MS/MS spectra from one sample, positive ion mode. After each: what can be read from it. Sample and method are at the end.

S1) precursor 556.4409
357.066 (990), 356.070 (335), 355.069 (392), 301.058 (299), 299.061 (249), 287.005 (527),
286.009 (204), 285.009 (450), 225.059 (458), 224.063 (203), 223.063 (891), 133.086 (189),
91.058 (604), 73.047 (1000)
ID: By mass alone: 133.086 C6H13O3+. The spectrum may be mixed. Eluted at 3.5 min. Energy setting: 30.

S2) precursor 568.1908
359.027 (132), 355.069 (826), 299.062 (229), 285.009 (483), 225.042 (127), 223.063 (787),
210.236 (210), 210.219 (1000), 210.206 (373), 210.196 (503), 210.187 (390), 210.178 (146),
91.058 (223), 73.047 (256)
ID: Likely siloxane background ion. This scan alone may not settle the call. Estimated probability 0.93. Eluted at 3.5 min. Energy setting: 30.

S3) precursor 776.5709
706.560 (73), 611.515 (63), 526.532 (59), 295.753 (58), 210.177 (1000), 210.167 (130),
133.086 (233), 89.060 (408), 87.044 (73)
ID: Best ion formula, uncertain: C38H82NO14+. This spectrum alone may not be enough to confirm it. Some main peaks are unassigned, so the spectrum may be mixed. Eluted at 3.4 min. Energy setting: 30.

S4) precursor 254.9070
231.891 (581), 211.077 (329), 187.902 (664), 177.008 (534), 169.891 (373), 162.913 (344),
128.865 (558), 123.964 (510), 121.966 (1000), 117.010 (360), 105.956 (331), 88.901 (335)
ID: Likely inorganic or metal-containing ion. Estimated probability 0.80. Eluted at 3.5 min. Energy setting: 30.

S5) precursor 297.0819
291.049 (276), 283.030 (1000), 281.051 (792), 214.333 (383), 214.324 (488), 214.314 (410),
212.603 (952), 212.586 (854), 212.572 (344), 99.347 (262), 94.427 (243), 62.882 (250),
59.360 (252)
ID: Likely siloxane background ion. This scan alone may not settle the call. Estimated probability 0.93. Eluted at 3.3 min. Energy setting: 30.

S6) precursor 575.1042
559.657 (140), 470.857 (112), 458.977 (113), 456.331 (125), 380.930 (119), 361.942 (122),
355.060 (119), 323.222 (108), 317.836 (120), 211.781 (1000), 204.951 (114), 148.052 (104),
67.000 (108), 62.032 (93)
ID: Likely inorganic or metal-containing ion. Estimated probability 0.65. Eluted at 3.4 min. Energy setting: 30.

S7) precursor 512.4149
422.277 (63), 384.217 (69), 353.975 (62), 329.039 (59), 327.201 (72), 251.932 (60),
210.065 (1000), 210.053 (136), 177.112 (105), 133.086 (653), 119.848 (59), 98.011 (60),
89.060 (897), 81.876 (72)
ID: Best ion formula, uncertain: C26H58NO8+. Estimated probability 0.53. Eluted at 3.5 min. Energy setting: 30.
Candidates for C26H54O8 [M+NH4]+, with the chance of each: 30% Dodecylheptaglycol, CCCCCCCCCCCCOCCOCCOCCOCCOCCOCCOCCO; 70% something else

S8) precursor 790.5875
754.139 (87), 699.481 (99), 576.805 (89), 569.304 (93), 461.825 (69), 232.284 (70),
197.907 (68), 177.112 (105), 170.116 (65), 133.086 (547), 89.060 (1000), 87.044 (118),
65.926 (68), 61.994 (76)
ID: Best ion formula, uncertain: C39H84NO14+. This spectrum alone may not be enough to confirm it. Estimated probability 0.75. Eluted at 3.5 min. Energy setting: 30.
Candidates for C39H80O14 [M+NH4]+, with the chance of each: 17% CCCCCCCCCCCCCOCCOCCOCCOCCOCCOCCOCCOCCOCCOCCOCCOCCOCCO; 3% CC(C)CCCCCCCCCCOCCOCCOCCOCCOCCOCCOCCOCCOCCOCCOCCOCCOCCO; 80% something else

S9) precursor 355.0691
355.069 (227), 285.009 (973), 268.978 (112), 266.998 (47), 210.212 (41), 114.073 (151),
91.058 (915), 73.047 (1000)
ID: Likely siloxane background ion. Estimated probability 0.95. Eluted at 3.6 min. Energy setting: 30.

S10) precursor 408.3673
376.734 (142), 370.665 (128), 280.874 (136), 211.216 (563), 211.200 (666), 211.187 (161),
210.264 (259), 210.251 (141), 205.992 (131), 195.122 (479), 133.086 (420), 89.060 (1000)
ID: Likely formula C22H46O5 ([M+NH4]+, ion C22H50NO5+). Some main peaks are unassigned, so the spectrum may be mixed. Eluted at 3.5 min. Energy setting: 30.

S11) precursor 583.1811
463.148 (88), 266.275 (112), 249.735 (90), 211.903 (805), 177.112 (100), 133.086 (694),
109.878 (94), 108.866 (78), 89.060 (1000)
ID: By mass alone: 133.086 C6H13O3+, 89.060 C4H9O2+. The spectrum may be mixed. Eluted at 3.4 min. Energy setting: 30.

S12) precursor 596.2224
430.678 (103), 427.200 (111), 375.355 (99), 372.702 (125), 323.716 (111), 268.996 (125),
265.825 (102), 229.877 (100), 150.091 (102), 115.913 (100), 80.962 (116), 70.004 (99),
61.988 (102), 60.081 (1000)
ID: By mass alone: 150.091 C9H12NO+, 60.081 C3H10N+. Eluted at 3.5 min. Energy setting: 30.

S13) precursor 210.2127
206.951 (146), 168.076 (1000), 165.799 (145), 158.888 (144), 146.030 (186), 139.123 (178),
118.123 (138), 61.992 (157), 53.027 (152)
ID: Unassigned. Eluted at 3.4 min. Energy setting: 30.

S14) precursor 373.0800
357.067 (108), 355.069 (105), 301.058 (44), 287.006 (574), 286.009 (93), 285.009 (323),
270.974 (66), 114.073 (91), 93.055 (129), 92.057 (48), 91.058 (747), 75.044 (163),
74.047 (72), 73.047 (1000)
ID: Likely siloxane background ion. Estimated probability 0.95. The spectrum may be mixed. Eluted at 3.5 min. Energy setting: 30.

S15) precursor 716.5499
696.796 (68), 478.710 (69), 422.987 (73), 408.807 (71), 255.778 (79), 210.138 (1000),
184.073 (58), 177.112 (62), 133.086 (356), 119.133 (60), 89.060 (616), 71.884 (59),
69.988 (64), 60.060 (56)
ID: Best ion formula, uncertain: C36H78NO12+. This scan alone may not settle the call. Some main peaks are unassigned, so the spectrum may be mixed. Eluted at 3.3 min. Energy setting: 30.

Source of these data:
Instrument: Thermo Q Exactive HF-X Orbitrap
Preparation in this study: Plasma fractionated by FPLC (Superose 6); lipids extracted with MTBE/methanol/water with SPLASH internal standard; reversed-phase C30 LC-MS, Q Exactive HF-X, polarity switching, 200-1400 m/z.
Method: reversed phase C30, polarity switching
Run type: pooled QC
Run details: sample source: Plasma VLDL Fraction; material: Blood (plasma); chromatography: Reversed phase; Thermo Accucore C30 (150 x 2.1 mm, 2.6 µm)
Study: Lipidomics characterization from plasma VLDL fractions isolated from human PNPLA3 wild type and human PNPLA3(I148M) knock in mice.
